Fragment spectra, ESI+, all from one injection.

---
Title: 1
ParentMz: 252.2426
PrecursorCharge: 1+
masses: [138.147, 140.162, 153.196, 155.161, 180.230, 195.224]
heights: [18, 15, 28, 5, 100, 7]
The ion is C15H30N3+. This scan alone may not settle the call. Some main peaks are unassigned, so the spectrum may be mixed. RT = 4843 s

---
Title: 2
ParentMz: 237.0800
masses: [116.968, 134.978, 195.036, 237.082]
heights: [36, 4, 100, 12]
Likely calcium adduct ion: CaC8H21O3S+. RT = 4837 s

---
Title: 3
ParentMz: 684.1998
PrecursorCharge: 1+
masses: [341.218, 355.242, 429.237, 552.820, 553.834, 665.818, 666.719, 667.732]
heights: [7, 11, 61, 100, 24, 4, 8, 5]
Likely siloxane background ion. This scan alone may not settle the call. RT = 4836 s

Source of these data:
Sample origin: Homo sapiens
Acquired on: LTQ Orbitrap Velos
Time: 36 h
Material: primary human airway epithelial cells
Treatment: icMERS-CoV infection
Method: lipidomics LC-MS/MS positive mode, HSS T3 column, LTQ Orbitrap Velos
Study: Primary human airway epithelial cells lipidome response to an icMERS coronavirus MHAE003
